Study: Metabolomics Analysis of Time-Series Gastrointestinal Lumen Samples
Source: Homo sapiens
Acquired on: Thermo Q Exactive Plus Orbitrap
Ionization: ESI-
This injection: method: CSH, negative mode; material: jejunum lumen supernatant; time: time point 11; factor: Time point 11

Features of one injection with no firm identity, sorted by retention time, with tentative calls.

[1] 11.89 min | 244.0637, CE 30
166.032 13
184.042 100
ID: Ion formula probably C10H14NO4S-. A better scan would help confirm this.
Fragment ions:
  166.032 C8H8NOS- loss of C2H6O3
  184.042 C8H10NO2S- loss of C2H4O2

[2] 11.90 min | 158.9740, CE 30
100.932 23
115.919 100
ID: Likely inorganic or metal-containing ion.

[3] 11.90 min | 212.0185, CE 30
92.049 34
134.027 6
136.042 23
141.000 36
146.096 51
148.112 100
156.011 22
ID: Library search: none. No confident formula. The spectrum may be mixed.

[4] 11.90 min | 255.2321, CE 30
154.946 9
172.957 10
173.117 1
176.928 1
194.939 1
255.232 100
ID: Ion formula probably C16H31O2-.

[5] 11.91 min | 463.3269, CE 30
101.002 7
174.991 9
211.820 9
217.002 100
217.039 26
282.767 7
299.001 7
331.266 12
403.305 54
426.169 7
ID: Ion formula probably C24H47O8-. A better scan would help confirm this. Much of the strong signal is not assigned to this ion.

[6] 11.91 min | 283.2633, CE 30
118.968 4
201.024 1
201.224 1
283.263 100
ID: Ion formula C18H35O2-; adduct and structure open.

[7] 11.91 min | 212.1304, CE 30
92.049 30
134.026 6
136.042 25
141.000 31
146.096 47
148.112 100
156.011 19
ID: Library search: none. No confident formula. The spectrum may be mixed.

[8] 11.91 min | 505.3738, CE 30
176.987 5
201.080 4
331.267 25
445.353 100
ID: Ion formula probably C27H53O8-. A better scan would help confirm this.
